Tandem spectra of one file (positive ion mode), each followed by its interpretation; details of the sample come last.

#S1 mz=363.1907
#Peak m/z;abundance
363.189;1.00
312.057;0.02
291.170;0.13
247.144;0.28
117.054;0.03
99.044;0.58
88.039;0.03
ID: Ion C19H27N2O5+, likely [M+H]+ of C19H26N2O5; structure open. RT = 3.1 min.
Annotated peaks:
- 88.039 C3H6NO2+
- 99.044 C5H7O2+
- 117.054 C5H9O3+
- 247.144 C14H19N2O2+
- 291.170 C16H23N2O3+ (loss of C3H4O2)
- 363.189 C19H27N2O5+ precursor

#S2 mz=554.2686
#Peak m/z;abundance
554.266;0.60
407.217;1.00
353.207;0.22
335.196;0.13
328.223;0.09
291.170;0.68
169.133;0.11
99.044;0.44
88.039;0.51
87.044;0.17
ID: By mass alone: 169.133 C9H17N2O+, 99.044 C5H7O2+, 88.039 C3H6NO2+, 87.044 C4H7O2+. Tentative formulas, best first: C26H40N3O10+ 0.39. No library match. RT = 3.1 min

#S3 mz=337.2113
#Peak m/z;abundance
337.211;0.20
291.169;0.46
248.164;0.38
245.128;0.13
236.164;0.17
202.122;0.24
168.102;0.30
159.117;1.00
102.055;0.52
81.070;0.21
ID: Ion C18H29N2O4+, likely [M+H]+ of C18H28N2O4; structure open. RT = 3.1 min.
Annotated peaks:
- 81.070 C6H9+
- 102.055 C4H8NO2+
- 159.117 C12H15+
- 168.102 C9H14NO2+
- 202.122 C13H16NO+
- 236.164 C14H22NO2+
- 248.164 C15H22NO2+ (loss of C3H7NO2)
- 291.169 C16H23N2O3+ (loss of C2H6O)
- 337.211 C18H29N2O4+ precursor

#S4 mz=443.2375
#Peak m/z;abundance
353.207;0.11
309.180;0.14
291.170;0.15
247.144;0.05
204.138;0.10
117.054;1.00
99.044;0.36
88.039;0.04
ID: Tentative formulas, best first: C21H35N2O8+ 0.73. Assuming C21H35N2O8+: fragment formulas: 353.207 C18H29N2O5+, 309.180 C16H25N2O4+, 291.170 C16H23N2O3+, 247.144 C14H19N2O2+, 204.138 C13H18NO+, 117.054 C5H9O3+, 99.044 C5H7O2+, 88.039 C3H6NO2+. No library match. RT = 3.1 min

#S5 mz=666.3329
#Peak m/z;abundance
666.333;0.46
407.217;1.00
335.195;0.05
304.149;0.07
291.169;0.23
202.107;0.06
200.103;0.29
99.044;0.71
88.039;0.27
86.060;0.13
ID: By mass alone: 99.044 C5H7O2+, 88.039 C3H6NO2+, 86.060 C4H8NO+. Formula: undetermined. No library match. RT = 3.2 min

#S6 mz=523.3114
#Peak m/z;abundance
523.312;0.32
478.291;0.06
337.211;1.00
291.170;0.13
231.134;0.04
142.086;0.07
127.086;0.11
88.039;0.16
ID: By mass alone: 142.086 C7H12NO2+, 127.086 C6H11N2O+, 88.039 C3H6NO2+. Tentative formulas, best first: C26H43N4O7+ 0.31. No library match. RT = 3.2 min

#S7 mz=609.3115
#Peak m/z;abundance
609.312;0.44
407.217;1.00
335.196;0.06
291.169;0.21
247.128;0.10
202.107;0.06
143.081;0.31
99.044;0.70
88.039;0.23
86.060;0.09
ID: By mass alone: 143.081 C6H11N2O2+, 99.044 C5H7O2+, 88.039 C3H6NO2+, 86.060 C4H8NO+. Tentative formulas, best first: C29H45N4O10+ 0.10. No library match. RT = 3.2 min

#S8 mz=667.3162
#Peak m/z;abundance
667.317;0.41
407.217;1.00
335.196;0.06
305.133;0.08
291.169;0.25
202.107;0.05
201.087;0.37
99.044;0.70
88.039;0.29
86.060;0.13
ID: By mass alone: 99.044 C5H7O2+, 88.039 C3H6NO2+, 86.060 C4H8NO+. Formula: undetermined. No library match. RT = 3.2 min

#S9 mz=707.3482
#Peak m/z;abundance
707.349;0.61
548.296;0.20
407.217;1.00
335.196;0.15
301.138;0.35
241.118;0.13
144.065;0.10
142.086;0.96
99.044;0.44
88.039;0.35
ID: By mass alone: 144.065 C6H10NO3+, 142.086 C7H12NO2+, 99.044 C5H7O2+, 88.039 C3H6NO2+. Formula: undetermined. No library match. RT = 3.3 min

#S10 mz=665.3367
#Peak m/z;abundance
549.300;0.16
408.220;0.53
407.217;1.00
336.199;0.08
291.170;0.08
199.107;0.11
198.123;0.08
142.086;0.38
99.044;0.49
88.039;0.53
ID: By mass alone: 142.086 C7H12NO2+, 99.044 C5H7O2+, 88.039 C3H6NO2+. Formula: undetermined. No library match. RT = 3.3 min

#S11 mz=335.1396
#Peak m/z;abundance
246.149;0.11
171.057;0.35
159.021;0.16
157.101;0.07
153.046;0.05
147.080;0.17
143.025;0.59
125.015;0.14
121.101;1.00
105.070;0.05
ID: By mass alone: 157.101 C12H13+, 121.101 C9H13+, 105.070 C8H9+. Formula: undetermined. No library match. RT = 3.3 min

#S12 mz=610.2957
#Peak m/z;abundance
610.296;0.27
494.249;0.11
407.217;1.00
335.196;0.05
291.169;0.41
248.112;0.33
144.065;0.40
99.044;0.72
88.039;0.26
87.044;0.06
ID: Mass differences fit C8H13NO5 to 407.217. By mass alone: 144.065 C6H10NO3+, 99.044 C5H7O2+, 88.039 C3H6NO2+, 87.044 C4H7O2+. Tentative formulas, best first: C29H44N3O11+ 0.21. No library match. RT = 3.3 min

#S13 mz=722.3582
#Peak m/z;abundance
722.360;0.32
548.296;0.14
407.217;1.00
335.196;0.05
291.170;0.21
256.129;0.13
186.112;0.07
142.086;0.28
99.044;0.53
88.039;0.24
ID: By mass alone: 142.086 C7H12NO2+, 99.044 C5H7O2+, 88.039 C3H6NO2+. Formula: undetermined. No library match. RT = 3.3 min

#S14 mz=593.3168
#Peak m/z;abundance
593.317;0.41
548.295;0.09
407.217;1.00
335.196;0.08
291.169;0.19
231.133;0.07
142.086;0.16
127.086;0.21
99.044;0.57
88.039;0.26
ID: By mass alone: 142.086 C7H12NO2+, 127.086 C6H11N2O+, 99.044 C5H7O2+, 88.039 C3H6NO2+. Tentative formulas, best first: C29H45N4O9+ 0.16. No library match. RT = 3.3 min

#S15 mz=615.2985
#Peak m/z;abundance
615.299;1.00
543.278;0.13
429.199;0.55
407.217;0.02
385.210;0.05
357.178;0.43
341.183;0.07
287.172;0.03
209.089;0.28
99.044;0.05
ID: By mass alone: 99.044 C5H7O2+. Tentative formulas, best first: C29H44N4NaO9+ 0.09. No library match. RT = 3.3 min

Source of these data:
Organism: Homo sapiens
Instrument: Q Exactive
Preparation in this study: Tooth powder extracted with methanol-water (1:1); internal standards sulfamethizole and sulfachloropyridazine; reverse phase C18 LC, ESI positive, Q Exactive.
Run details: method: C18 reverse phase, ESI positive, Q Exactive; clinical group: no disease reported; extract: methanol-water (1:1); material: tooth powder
Study: phase2 1000 teeth
